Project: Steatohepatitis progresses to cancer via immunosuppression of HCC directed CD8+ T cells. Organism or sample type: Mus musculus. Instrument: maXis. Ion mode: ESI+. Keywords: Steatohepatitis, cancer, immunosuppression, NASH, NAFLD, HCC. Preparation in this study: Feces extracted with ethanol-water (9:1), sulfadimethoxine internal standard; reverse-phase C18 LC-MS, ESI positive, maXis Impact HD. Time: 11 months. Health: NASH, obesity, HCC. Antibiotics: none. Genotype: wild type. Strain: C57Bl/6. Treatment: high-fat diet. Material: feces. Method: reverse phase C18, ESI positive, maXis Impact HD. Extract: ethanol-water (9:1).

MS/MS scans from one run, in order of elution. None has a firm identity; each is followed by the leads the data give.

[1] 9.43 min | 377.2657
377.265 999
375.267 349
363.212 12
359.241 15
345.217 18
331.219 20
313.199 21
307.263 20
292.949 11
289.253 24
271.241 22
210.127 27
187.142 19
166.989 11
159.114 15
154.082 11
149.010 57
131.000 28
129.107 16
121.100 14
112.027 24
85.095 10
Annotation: The ion is C21H38NaO4+. This ion alone may not settle the call.

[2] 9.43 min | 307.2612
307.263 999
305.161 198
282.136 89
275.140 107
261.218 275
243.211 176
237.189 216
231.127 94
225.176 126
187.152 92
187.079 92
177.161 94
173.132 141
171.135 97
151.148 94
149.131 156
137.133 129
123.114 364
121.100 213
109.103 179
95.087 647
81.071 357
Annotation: The ion is C20H35O2+.

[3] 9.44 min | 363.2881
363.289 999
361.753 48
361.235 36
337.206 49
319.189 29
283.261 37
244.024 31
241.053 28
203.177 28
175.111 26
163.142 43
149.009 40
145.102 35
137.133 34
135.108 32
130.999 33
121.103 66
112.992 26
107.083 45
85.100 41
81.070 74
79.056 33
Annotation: Fragments: 283.261 C18H35O2+, 145.102 C11H13+, 85.100 C6H13+, 81.070 C6H9+. Best ion formula, uncertain: C23H39O3+.

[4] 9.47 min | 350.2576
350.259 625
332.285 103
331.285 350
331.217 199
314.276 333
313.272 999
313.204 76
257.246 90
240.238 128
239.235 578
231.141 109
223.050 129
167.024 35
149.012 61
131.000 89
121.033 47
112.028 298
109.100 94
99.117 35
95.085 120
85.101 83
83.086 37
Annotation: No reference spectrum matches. Formula: undetermined. Low-mass fragments fit 95.085 C7H11+, 85.101 C6H13+.

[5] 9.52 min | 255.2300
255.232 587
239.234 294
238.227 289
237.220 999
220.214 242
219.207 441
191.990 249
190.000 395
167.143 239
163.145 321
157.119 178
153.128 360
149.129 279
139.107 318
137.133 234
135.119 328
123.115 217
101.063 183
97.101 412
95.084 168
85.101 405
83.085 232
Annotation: The ion is C16H31O2+.

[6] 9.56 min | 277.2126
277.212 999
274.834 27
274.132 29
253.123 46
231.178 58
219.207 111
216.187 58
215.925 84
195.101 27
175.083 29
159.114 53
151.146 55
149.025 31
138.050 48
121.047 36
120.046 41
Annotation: The ion is C16H30NaO2+. This ion alone may not settle the call.

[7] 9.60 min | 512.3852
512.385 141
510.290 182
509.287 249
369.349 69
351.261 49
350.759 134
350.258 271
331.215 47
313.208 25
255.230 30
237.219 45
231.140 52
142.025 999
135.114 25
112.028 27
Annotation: Best ion formula, uncertain: C29H55NO4P+. This scan alone may not settle the call.

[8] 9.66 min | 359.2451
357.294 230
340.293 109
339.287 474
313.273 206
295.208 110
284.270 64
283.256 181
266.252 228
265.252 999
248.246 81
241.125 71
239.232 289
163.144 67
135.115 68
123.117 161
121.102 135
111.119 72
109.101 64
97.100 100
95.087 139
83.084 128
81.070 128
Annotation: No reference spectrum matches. Formula: undetermined. Low-mass fragments fit 123.117 C9H15+, 121.102 C9H13+, 109.101 C8H13+, 97.100 C7H13+, 83.084 C6H11+, 81.070 C6H9+.

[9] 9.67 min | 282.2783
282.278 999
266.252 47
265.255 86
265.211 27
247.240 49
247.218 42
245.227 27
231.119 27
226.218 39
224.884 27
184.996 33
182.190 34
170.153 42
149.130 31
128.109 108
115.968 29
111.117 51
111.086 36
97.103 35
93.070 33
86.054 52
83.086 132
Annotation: Peaks explained: 247.240 C18H31+, 111.117 C8H15+, 83.086 C6H11+. Ion C18H36NO+, likely [M+H]+ of C18H35NO; structure open.

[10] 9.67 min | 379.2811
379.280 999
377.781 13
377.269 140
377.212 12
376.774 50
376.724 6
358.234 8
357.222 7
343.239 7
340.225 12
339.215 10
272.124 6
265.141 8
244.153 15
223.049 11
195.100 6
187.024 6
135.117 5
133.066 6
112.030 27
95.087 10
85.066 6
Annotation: Best ion formula, uncertain: C21H40NaO4+.

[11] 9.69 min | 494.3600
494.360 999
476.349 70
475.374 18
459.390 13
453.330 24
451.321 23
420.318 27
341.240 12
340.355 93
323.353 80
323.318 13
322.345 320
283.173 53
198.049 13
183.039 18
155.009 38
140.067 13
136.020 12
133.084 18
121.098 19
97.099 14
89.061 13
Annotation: Likely the lipid LPE O-20:1 (C25H52NO6P, [M+H]+).

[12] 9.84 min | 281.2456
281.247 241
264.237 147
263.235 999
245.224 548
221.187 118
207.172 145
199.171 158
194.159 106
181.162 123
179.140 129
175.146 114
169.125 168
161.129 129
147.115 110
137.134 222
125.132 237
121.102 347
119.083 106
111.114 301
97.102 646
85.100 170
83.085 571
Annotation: Fragment formulas: 263.235 C18H31O+, 245.224 C18H29+, 125.132 C9H17+, 121.102 C9H13+, 97.102 C7H13+, 83.085 C6H11+. Ion C18H33O2+, likely [M+H]+ of C18H32O2; structure open. Class: Fatty Acyls.

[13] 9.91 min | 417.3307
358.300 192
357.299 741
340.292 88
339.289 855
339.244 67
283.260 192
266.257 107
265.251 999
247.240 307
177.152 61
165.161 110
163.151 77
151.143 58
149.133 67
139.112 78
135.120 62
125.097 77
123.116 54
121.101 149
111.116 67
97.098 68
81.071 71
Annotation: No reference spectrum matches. Candidate ion formulas, none certain: C22H45N2O5+, score 0.25. Low-mass fragments fit 139.112 C9H15O+, 125.097 C8H13O+, 123.116 C9H15+, 121.101 C9H13+, 111.116 C8H15+, 81.071 C6H9+.

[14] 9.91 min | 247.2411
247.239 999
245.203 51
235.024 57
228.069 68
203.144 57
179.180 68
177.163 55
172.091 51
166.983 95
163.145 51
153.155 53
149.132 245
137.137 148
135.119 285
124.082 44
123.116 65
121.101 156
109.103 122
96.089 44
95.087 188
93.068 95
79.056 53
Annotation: The ion is C18H31+. May be an in-source fragment.

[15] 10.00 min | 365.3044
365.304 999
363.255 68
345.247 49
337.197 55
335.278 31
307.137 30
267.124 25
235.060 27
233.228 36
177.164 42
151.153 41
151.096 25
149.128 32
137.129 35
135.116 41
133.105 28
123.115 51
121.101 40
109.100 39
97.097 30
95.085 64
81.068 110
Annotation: The ion is C23H41O3+.

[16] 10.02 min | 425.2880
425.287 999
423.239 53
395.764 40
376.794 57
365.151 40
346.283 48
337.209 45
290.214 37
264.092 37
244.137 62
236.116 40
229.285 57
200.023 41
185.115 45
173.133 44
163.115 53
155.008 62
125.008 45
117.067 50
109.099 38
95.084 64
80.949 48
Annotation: Best ion formula, uncertain: C24H41O6+. This scan alone may not settle the call.

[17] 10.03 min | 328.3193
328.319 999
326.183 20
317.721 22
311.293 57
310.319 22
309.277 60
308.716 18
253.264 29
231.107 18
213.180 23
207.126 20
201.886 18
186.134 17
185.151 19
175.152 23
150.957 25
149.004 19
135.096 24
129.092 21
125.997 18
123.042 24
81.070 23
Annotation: Assigned ions: 311.293 C20H39O2+, 129.092 C7H13O2+, 81.070 C6H9+. Best ion formula, uncertain: C20H42NO2+.

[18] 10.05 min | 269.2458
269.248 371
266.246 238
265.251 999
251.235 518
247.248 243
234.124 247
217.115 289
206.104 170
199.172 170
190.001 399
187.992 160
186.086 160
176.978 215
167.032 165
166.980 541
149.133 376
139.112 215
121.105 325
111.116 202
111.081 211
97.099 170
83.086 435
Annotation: Main product ions: 251.235 C17H31O+, 83.086 C6H11+. Best ion formula, uncertain: C17H33O2+. Much of the strong signal is not assigned to this ion.

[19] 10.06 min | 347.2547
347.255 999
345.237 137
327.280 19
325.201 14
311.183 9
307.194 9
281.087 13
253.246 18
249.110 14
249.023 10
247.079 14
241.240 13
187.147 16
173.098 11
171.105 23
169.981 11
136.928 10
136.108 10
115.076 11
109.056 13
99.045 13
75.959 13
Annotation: Best ion formula, uncertain: C20H36NaO3+. This scan alone may not settle the call.

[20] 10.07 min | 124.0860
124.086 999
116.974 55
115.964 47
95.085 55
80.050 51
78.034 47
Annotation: Best ion formula, uncertain: C6H10N3+. This scan alone may not settle the call.

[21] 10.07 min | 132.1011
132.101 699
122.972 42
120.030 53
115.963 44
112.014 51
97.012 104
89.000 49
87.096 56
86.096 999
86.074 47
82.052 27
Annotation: Ion C6H14NO2+, likely [M+H]+ of C6H13NO2; structure open. This scan alone may not settle the call.
Candidates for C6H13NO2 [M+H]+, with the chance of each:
- Leucine, CC(C)CC(N)C(=O)O (47%)
- Isoleucine, CCC(C)C(N)C(=O)O (6%)
- other (47%)

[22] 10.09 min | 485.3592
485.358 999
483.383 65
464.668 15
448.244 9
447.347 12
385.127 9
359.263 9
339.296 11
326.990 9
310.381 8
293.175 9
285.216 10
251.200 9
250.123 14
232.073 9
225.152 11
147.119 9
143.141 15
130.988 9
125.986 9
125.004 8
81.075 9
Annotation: Best ion formula, uncertain: C31H49O4+. This scan alone may not settle the call.
